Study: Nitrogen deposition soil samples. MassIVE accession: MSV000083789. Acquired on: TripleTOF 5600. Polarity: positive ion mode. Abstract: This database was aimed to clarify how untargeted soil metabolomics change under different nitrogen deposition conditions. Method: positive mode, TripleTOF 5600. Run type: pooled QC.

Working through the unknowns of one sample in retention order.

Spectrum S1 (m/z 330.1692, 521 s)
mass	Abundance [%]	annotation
133.065	100	C9H9O+ loss of C10H15NO3
105.070	93	C8H9+
163.075	85	C10H11O2+ loss of C9H13NO2
107.050	70	C7H7O+
330.167	37	C19H24NO4+ (precursor)
121.064	30	C8H9O+
91.053	30	C7H7+
177.090	22	C11H13O2+ loss of C8H11NO2
256.259	21
131.084	20
Result: Tentatively c1cc(OCC2CO2)ccc1Cc1ccc(OCC2CO2)cc1 or a related isomer (C19H20O4, [M+NH4]+). Likely class: Benzene and substituted derivatives. (p = 0.55).
Chance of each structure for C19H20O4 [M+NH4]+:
c1cc(OCC2CO2)ccc1Cc1ccc(OCC2CO2)cc1, p=0.30
c1ccc(OCC2CO2)c(Cc2ccccc2OCC2CO2)c1, p=0.12
c1ccc(OCC2CO2)c(Cc2ccc(OCC3CO3)cc2)c1, p=0.07
other, p=0.51

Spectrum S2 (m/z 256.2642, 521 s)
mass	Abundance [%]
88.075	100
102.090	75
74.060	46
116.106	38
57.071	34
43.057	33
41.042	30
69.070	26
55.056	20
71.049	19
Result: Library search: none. Ranked ion formulas (unconfirmed): C16H34NO+ (score 0.66, explains 74%). Top candidate: [M+H]+ of C16H33NO. Assuming C16H34NO+: main product ions: 116.106 C6H14NO+, 102.090 C5H12NO+, 88.075 C4H10NO+, 74.060 C3H8NO+, 71.049 C4H7O+, 69.070 C5H9+, 57.071 C4H9+, 55.056 C4H7+.

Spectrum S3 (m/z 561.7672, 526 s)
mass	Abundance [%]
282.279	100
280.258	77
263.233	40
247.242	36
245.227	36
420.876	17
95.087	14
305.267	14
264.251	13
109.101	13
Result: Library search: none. Formula: undetermined. Small ions: 109.101 C8H13+, 95.087 C7H11+.

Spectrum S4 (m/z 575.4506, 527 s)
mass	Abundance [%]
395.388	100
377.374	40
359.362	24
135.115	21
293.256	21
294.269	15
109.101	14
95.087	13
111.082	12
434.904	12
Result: Ion formula probably C32H63O8+. A better scan would help confirm this.

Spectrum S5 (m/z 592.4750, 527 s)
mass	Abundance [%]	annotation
395.388	100	C26H51O2+ loss of C6H15NO6
413.402	33
333.351	17
359.360	12
377.376	9
121.104	8
341.206	8
339.206	6
97.099	4
377.394	4
Result: Ion formula C32H66NO8+; adduct and structure open. A better scan would help confirm this. (p = 0.97)

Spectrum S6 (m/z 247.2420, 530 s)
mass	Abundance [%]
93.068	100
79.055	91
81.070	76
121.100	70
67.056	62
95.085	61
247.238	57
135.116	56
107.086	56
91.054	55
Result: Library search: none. Formula: undetermined. Small ions: 107.086 C8H11+, 81.070 C6H9+, 79.055 C6H7+.

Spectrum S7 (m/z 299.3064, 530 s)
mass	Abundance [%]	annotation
282.277	100
69.070	51	C5H9+
83.085	41	C6H11+
97.100	35	C7H13+
95.085	32	C7H11+
265.251	31
135.117	29	C10H15+ loss of C8H24N2O
247.243	28
55.056	28
81.070	27	C6H9+
Result: C18H39N2O+; most likely C18H38N2O as [M+H]+. No structure assigned. Likely class: Fatty Acyls. (p = 0.92)

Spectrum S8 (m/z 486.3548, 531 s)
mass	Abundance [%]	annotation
264.160	100	C15H22NO3+
418.294	32	C25H40NO4+ loss of C5H8
165.053	27	C9H9O3+
372.284	23
218.151	23
150.093	19
196.092	15
119.050	10	C8H7O+
Result: [M+H]+ of C30H47NO4, probably Melearoride A, CCCCCC1CCC(C)CCCCC(=O)N(C)C(Cc2ccc(OCC=C(C)C)cc2)C(=O)O1. (p = 0.73).
Chance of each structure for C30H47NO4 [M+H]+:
Melearoride A, CCCCCC1CCC(C)CCCCC(=O)N(C)C(Cc2ccc(OCC=C(C)C)cc2)C(=O)O1, p=0.73
other, p=0.27

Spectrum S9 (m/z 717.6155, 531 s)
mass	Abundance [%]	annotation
681.592	100	C44H77N2O3+ loss of 2 H2O
663.584	50	C44H75N2O2+ loss of 3 H2O
717.616	45	C44H81N2O5+ (precursor)
699.595	27
384.327	24	C26H42NO+
417.344	21
401.352	17	C26H45N2O+
399.336	9	C26H43N2O+
400.317	6
105.071	6	C8H9+
Result: C44H81N2O5+; most likely C44H80N2O5 as [M+H]+. No structure assigned. (p = 0.73)

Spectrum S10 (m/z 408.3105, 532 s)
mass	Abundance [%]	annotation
133.064	100	C9H9O+
250.180	96	C15H24NO2+ loss of C9H18O2
81.020	65
181.087	41	C10H13O3+
94.027	39
107.049	31	C7H7O+
89.058	28
391.339	24
109.066	17	C7H9O+
147.080	15	C10H11O+
Result: Ion formula probably C24H42NO4+. A better scan would help confirm this. (p = 0.70)

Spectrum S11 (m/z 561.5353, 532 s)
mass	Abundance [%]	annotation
282.281	100	C18H36NO+
280.263	47
263.239	34	C18H31O+
265.256	25
245.226	21
149.024	15
247.242	13
109.102	12	C8H13+
81.072	11
95.084	10
Result: Ion formula probably C34H70N2NaO2+. This ion alone may not settle the call. (p = 0.63)

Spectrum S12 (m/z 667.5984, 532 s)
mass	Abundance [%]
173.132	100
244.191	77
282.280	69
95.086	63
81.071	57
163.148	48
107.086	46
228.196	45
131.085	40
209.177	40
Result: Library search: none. Ranked ion formulas (unconfirmed): C40H79N2O5+ (score 0.35, explains 100%). Small ions: 107.086 C8H11+, 95.086 C7H11+, 81.071 C6H9+.

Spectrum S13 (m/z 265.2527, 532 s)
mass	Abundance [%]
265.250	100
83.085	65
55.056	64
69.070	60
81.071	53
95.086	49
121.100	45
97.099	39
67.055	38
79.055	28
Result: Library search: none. Formula: undetermined. Small ions: 95.086 C7H11+, 83.085 C6H11+, 81.071 C6H9+, 79.055 C6H7+, 69.070 C5H9+, 67.055 C5H7+.

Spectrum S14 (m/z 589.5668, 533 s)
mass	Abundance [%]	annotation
282.278	100	C18H36NO+
308.292	74	C20H38NO+
291.266	72	C20H35O+
273.256	22
247.241	17	C18H31+
265.253	14	C18H33O+
95.086	12	C7H11+
109.101	11	C8H13+
81.070	9	C6H9+
83.087	8	C6H11+
Result: Ion formula probably C38H73N2O2+. (p = 0.71)

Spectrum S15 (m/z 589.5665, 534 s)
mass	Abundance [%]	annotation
282.280	100	C18H36NO+
308.295	73	C20H38NO+
291.268	67	C20H35O+
273.257	22	C20H33+
265.253	17	C18H33O+
247.240	16
95.087	12	C7H11+
81.071	9	C6H9+
97.102	9	C7H13+
109.102	9	C8H13+
Result: Ion formula probably C38H73N2O2+. (p = 0.71)

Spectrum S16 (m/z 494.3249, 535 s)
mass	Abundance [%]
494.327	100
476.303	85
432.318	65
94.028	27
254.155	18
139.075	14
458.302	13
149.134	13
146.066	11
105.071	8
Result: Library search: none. Formula: undetermined. Precursor loses 2 H2O to 458.302. Small ions: 105.071 C8H9+.

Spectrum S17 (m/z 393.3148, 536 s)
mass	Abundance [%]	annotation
375.307	100	C28H39+ loss of H2O
249.161	71
223.148	39	C17H19+ loss of C11H22O
277.205	35
69.070	29	C5H9+
267.175	25	C19H23O+ loss of C9H18
241.155	16
235.137	16
233.130	12
221.138	12
Result: Ion formula probably C28H41O+. (p = 0.81).
Chance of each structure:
Citreoanthrasteroide B, Cc1c2c(cc3c1CC(O)CC3)C1CCC(C(C)C=CC(C)C(C)C)C1(C)C=C2 as [M+H]+, p=0.14
Cc1c2c(cc3c1C(O)CC1(C)C3CCC1C(C)C=CC(C)C(C)C)CCC(O)C2 as [M+H-H2O]+, p=0.05
other, p=0.81

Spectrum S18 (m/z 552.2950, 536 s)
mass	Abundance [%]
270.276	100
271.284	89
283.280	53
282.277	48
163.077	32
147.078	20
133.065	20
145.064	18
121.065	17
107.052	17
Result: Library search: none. Formula: undetermined.

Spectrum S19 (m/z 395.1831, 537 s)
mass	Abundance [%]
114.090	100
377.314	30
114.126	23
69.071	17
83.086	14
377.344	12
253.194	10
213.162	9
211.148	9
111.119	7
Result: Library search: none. Formula: undetermined. Small ions: 114.126 C7H16N+, 83.086 C6H11+, 69.071 C5H9+.

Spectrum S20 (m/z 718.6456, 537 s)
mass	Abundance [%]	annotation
665.591	100
701.622	53	C44H81N2O4+ loss of NH3
384.327	50	C26H42NO+
401.354	40	C26H45N2O+
683.609	31	C44H79N2O3+ loss of H2O + NH3
682.591	24
664.579	13
700.597	12
418.352	10
385.331	10
Result: Ion formula probably C44H84N3O4+. (p = 0.83).
Chance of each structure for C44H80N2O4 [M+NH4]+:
CCCCCCC(O)CCCCCCCCCCC(=O)NCc1cccc(CNC(=O)CCCCCCCCCCC(O)CCCCCC)c1, p=0.30
CCCCCCC(O)CCCCCCCCCCC(=O)NCc1ccc(CNC(=O)CCCCCCCCCCC(O)CCCCCC)cc1, p=0.08
other, p=0.62

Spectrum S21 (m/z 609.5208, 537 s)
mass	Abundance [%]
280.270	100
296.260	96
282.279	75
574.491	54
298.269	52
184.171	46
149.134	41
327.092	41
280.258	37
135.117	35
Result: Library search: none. Formula: undetermined. Small ions: 149.134 C11H17+, 135.117 C10H15+.

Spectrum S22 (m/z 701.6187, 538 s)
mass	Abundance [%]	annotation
665.594	100	C44H77N2O2+ loss of 2 H2O
384.324	46
401.352	35	C26H45N2O+
701.613	26	C44H81N2O4+ (precursor)
683.610	17	C44H79N2O3+ loss of H2O
666.601	6
355.302	4	C25H39O+
367.302	3
131.085	2
Result: Tentatively CCCCCCC(O)CCCCCCCCCCC(=O)NCc1cccc(CNC(=O)CCCCCCCCCCC(O)CCCCCC)c1 or a related isomer (C44H80N2O4, [M+H]+). Likely class: Fatty Acyls. (p = 0.55).
Chance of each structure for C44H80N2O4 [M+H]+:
CCCCCCC(O)CCCCCCCCCCC(=O)NCc1cccc(CNC(=O)CCCCCCCCCCC(O)CCCCCC)c1, p=0.55
CCCCCCC(O)CCCCCCCCCCC(=O)NCc1ccc(CNC(=O)CCCCCCCCCCC(O)CCCCCC)cc1, p=0.05
other, p=0.40

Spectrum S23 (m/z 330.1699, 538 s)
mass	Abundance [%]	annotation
105.070	100	C8H9+
133.064	82	C9H9O+ loss of C10H15NO3
107.048	71	C7H7O+
163.075	57	C10H11O2+ loss of C9H13NO2
189.088	41
91.053	37	C7H7+
121.066	31	C8H9O+
147.079	27	C10H11O+ loss of C9H13NO3
209.089	23
109.065	16	C7H9O+
Result: Tentatively c1cc(OCC2CO2)ccc1Cc1ccc(OCC2CO2)cc1 or a related isomer (C19H20O4, [M+NH4]+). Likely class: Benzene and substituted derivatives. (p = 0.55).
Chance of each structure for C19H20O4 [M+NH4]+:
c1cc(OCC2CO2)ccc1Cc1ccc(OCC2CO2)cc1, p=0.30
c1ccc(OCC2CO2)c(Cc2ccccc2OCC2CO2)c1, p=0.12
c1ccc(OCC2CO2)c(Cc2ccc(OCC3CO3)cc2)c1, p=0.07
other, p=0.51

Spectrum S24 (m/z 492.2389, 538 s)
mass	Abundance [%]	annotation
492.240	100	C29H34NO6+ (precursor)
163.074	90	C10H11O2+
277.128	63
107.051	56
145.065	50	C10H9O+
105.071	42	C8H9+
133.067	37
159.081	33	C11H11O+
339.161	30	C21H23O4+ loss of C8H11NO2
189.093	30
Result: Ion formula probably C29H34NO6+. (p = 0.62).
Chance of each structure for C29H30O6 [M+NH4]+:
c1cc(OCC2CO2)ccc1Cc1cc(Cc2ccc(OCC3CO3)cc2)cc(OCC2CO2)c1, p=0.15
CC(c1ccc(OCC2CO2)cc1)(c1ccc(OCC2CO2)cc1)c1ccc(OCC2CO2)cc1, p=0.03
other, p=0.82

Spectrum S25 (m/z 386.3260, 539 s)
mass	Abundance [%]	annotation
81.071	100	C6H9+
95.086	99	C7H11+
175.146	74
228.196	71	C13H26NO2+ loss of C9H18O2
109.101	67	C8H13+
107.086	52	C8H11+
93.071	46	C7H9+
131.087	43	C10H11+
67.057	42
83.087	40
Result: Ion formula probably C22H44NO4+. (p = 0.81)

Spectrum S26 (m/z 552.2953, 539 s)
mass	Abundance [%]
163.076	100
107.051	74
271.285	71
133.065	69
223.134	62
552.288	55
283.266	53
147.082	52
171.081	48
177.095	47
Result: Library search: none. Formula: undetermined.

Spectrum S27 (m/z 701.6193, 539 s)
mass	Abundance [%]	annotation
665.595	100	C44H77N2O2+ loss of 2 H2O
701.613	45	C44H81N2O4+ (precursor)
384.325	44	C26H42NO+
401.353	36	C26H45N2O+
683.609	14	C44H79N2O3+ loss of H2O
355.303	6	C25H39O+
105.070	3
665.534	3
666.605	2
131.087	2
Result: Tentatively CCCCCCC(O)CCCCCCCCCCC(=O)NCc1cccc(CNC(=O)CCCCCCCCCCC(O)CCCCCC)c1 or a related isomer (C44H80N2O4, [M+H]+). Likely class: Fatty Acyls. (p = 0.55).
Chance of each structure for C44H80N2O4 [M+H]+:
CCCCCCC(O)CCCCCCCCCCC(=O)NCc1cccc(CNC(=O)CCCCCCCCCCC(O)CCCCCC)c1, p=0.55
CCCCCCC(O)CCCCCCCCCCC(=O)NCc1ccc(CNC(=O)CCCCCCCCCCC(O)CCCCCC)cc1, p=0.05
other, p=0.40

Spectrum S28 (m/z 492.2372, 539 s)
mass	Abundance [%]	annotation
492.235	100	C29H34NO6+ (precursor)
163.075	72	C10H11O2+
133.065	52	C9H9O+
145.066	40	C10H9O+
363.193	38	C24H27O3+ loss of C5H7NO3
107.050	30	C7H7O+
105.073	27
419.258	24
189.092	21	C12H13O2+
274.100	21
Result: Ion formula probably C29H34NO6+. (p = 0.58)

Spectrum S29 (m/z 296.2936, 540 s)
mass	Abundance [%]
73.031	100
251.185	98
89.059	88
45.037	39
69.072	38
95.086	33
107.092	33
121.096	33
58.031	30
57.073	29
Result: Ion formula probably C19H38NO+. Much of the strong signal is not assigned to this ion.

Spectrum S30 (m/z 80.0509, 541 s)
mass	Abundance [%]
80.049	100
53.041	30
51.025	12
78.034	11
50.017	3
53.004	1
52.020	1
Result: Ion formula C5H6N+; adduct and structure open.

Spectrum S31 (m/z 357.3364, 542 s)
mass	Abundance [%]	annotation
321.309	100
95.086	73	C7H11+
303.305	67	C22H39+ loss of 3 H2O
81.070	66	C6H9+
97.102	66	C7H13+
69.073	65
135.117	64	C10H15+
83.087	62	C6H11+
57.072	50
107.088	50
Result: C22H45O3+; most likely C22H44O3 as [M+H]+. No structure assigned. Likely class: Fatty Acyls. (p = 0.95).
Chance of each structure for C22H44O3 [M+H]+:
22-hydroxydocosanoate, O=C(O)CCCCCCCCCCCCCCCCCCCCCO, p=0.24
other, p=0.76

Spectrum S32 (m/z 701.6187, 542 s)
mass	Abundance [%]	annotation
665.597	100	C44H77N2O2+ loss of 2 H2O
384.327	45	C26H42NO+
401.353	33	C26H45N2O+
701.617	32	C44H81N2O4+ (precursor)
683.609	14	C44H79N2O3+ loss of H2O
355.297	5
666.594	3
402.346	2
683.579	2
Result: Tentatively CCCCCCC(O)CCCCCCCCCCC(=O)NCc1cccc(CNC(=O)CCCCCCCCCCC(O)CCCCCC)c1 or a related isomer (C44H80N2O4, [M+H]+). Likely class: Fatty Acyls. (p = 0.55).
Chance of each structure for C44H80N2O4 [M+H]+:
CCCCCCC(O)CCCCCCCCCCC(=O)NCc1cccc(CNC(=O)CCCCCCCCCCC(O)CCCCCC)c1, p=0.55
CCCCCCC(O)CCCCCCCCCCC(=O)NCc1ccc(CNC(=O)CCCCCCCCCCC(O)CCCCCC)cc1, p=0.05
other, p=0.40

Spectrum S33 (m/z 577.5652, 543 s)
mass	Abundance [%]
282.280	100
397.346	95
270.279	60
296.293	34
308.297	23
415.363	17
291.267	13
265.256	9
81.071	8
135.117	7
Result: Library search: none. Formula: undetermined. Small ions: 135.117 C10H15+, 81.071 C6H9+.

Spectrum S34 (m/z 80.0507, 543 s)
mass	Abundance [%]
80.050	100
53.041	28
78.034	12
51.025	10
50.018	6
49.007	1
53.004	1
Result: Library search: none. Formula: undetermined. Precursor loses HCN to 53.041. Small ions: 78.034 C5H4N+.
